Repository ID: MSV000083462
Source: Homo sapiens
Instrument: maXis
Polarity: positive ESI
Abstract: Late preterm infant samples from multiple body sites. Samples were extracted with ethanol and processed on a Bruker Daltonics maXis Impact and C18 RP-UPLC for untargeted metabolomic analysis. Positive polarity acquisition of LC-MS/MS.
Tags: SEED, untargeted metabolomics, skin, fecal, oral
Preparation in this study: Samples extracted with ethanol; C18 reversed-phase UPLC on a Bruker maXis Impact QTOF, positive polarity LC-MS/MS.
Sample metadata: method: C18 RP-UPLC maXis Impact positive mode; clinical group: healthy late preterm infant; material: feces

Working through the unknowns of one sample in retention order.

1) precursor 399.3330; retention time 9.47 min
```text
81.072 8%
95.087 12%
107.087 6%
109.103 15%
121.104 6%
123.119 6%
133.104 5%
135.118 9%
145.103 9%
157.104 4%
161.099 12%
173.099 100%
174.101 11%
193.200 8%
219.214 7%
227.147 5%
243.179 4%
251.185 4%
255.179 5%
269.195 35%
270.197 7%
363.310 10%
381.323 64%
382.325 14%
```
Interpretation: Mass differences fit H2O to 381.323, 2 H2O to 363.310. Low-mass fragments fit 135.118 C10H15+, 123.119 C9H15+, 107.087 C8H11+, 95.087 C7H11+, 81.072 C6H9+.

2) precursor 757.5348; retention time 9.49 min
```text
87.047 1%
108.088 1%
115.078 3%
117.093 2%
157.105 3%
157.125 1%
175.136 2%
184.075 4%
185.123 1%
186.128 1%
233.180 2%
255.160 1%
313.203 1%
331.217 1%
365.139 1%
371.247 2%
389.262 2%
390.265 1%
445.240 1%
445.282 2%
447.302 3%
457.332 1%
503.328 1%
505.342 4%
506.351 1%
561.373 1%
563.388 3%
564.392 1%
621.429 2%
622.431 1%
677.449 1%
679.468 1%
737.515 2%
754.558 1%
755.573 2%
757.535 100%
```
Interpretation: Tentative composition C42H75N2NaO6P+. This ion alone may not settle the call.
Peak assignments: 757.535 C42H75N2NaO6P+ (precursor); 445.240 C19H39N2NaO6P+; 117.093 C6H13O2+

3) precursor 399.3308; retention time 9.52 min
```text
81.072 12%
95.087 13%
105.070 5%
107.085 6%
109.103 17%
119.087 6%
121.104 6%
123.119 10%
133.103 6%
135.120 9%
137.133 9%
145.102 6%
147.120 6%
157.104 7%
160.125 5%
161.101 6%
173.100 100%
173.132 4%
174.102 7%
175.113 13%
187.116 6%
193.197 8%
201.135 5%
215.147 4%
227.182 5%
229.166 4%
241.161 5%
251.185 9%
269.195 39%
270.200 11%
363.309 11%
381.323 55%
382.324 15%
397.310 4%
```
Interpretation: Tentative composition C27H43O2+. A better scan would help confirm this.

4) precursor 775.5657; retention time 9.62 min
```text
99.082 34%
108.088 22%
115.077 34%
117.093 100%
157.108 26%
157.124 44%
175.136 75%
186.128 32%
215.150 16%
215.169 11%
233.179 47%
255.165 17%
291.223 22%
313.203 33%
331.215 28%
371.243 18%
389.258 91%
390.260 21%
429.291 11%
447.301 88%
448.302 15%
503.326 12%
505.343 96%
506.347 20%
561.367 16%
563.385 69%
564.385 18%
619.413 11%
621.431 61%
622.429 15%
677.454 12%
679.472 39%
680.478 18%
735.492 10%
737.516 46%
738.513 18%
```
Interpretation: Low-mass fragments fit 157.124 C9H17O2+, 117.093 C6H13O2+.

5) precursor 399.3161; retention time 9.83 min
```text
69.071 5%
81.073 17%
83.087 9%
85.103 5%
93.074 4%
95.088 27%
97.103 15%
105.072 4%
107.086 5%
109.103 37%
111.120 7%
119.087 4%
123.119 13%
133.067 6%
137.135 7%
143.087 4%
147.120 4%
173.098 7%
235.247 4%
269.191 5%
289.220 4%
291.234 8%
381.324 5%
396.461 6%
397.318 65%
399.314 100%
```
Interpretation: Low-mass fragments fit 123.119 C9H15+, 109.103 C8H13+, 97.103 C7H13+, 95.088 C7H11+, 85.103 C6H13+, 83.087 C6H11+, 69.071 C5H9+.

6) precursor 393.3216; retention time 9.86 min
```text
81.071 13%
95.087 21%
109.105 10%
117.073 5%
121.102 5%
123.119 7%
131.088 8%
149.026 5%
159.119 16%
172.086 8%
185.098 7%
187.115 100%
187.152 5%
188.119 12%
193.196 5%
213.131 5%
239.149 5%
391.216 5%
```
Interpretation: Low-mass fragments fit 123.119 C9H15+, 95.087 C7H11+, 81.071 C6H9+.

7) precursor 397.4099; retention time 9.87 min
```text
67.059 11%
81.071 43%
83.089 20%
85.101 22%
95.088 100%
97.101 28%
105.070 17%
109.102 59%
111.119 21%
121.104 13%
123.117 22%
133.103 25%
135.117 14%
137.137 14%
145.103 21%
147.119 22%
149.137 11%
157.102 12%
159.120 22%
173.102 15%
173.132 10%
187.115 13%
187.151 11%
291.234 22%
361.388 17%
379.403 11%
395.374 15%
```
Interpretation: Mass differences fit 2 H2O to 361.388. Low-mass fragments fit 109.102 C8H13+, 97.101 C7H13+, 95.088 C7H11+, 85.101 C6H13+, 81.071 C6H9+.

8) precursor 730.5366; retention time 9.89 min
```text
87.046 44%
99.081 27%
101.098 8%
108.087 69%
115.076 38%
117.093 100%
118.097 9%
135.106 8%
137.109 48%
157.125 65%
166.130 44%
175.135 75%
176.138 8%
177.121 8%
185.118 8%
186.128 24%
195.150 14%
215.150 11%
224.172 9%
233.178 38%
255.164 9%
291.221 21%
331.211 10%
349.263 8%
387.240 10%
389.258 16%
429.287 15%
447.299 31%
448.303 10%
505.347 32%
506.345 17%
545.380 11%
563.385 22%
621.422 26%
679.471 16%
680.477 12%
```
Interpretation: Tentatively the lipid PC 32:2 (C40H76NO8P, [M+H]+). A better scan would help confirm this.
Peak assignments: 186.128 C13H16N+; 185.118 C10H17O3+; 175.135 C9H19O3+; 117.093 C6H13O2+; 115.076 C6H11O2+; 101.098 C6H13O+; 99.081 C6H11O+

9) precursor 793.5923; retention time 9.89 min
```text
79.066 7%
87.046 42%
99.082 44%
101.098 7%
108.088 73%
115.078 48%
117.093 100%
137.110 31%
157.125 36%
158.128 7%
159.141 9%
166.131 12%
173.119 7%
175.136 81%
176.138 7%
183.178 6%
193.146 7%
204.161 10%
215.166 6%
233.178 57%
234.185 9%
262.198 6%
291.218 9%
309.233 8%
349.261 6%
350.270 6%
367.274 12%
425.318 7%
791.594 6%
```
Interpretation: Low-mass fragments fit 101.098 C6H13O+, 87.046 C4H7O2+.

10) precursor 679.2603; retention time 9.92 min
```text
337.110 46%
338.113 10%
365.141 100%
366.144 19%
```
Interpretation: Candidate ion formulas, none certain: C33H43O15+ (score 0.39, explains 90%).

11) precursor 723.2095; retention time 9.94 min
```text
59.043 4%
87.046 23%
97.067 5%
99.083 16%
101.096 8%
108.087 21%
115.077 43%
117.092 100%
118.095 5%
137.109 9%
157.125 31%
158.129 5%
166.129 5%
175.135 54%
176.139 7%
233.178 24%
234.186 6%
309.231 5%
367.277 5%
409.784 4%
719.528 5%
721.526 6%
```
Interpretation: Low-mass fragments fit 137.109 C8H13N2+, 115.077 C6H11O2+, 87.046 C4H7O2+.

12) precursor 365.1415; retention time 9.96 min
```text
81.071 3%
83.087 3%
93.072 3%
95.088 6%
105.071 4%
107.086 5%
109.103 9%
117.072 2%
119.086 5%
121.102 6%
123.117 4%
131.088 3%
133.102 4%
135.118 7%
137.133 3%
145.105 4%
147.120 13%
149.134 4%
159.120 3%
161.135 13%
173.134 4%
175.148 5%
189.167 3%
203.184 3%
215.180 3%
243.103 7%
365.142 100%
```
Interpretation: Low-mass fragments fit 149.134 C11H17+, 135.118 C10H15+, 121.102 C9H13+, 109.103 C8H13+, 93.072 C7H9+, 83.087 C6H11+, 81.071 C6H9+. Candidate ion formulas, none certain: C19H25O5S+ (score 0.38, explains 95%).

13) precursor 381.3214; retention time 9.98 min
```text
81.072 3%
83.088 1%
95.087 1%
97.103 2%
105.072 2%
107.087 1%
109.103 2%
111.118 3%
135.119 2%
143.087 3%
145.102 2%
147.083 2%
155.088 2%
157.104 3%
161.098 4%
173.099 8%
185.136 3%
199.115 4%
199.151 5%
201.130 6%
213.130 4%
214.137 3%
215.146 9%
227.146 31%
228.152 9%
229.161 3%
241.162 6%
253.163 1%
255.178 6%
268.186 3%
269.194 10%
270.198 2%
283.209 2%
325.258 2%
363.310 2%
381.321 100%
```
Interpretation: Low-mass fragments fit 111.118 C8H15+, 97.103 C7H13+, 81.072 C6H9+.

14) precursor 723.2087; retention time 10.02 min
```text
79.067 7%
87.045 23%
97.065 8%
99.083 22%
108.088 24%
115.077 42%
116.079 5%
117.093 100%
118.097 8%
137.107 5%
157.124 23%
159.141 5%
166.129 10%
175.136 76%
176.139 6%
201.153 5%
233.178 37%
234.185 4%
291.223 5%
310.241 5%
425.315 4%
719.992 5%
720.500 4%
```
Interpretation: Low-mass fragments fit 117.093 C6H13O2+, 115.077 C6H11O2+, 87.045 C4H7O2+.

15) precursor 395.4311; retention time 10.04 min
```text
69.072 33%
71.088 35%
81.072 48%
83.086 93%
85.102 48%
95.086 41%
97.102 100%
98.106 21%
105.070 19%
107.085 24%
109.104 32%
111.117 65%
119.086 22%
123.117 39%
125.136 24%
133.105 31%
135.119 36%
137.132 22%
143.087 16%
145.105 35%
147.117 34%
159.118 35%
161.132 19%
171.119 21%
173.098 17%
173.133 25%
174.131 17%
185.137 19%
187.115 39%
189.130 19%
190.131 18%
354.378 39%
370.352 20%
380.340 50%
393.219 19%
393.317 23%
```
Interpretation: Low-mass fragments fit 135.119 C10H15+, 119.086 C9H11+, 111.117 C8H15+, 97.102 C7H13+, 95.086 C7H11+, 85.102 C6H13+, 83.086 C6H11+, 69.072 C5H9+.

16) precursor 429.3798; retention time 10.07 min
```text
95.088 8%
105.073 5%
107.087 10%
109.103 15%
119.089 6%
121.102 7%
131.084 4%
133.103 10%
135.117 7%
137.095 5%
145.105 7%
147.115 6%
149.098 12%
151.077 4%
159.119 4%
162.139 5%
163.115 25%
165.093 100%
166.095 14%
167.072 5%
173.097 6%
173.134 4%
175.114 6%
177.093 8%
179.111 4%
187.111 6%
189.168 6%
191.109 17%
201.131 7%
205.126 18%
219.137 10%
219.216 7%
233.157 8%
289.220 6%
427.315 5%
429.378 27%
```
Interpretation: Low-mass fragments fit 121.102 C9H13+, 109.103 C8H13+, 107.087 C8H11+, 95.088 C7H11+.
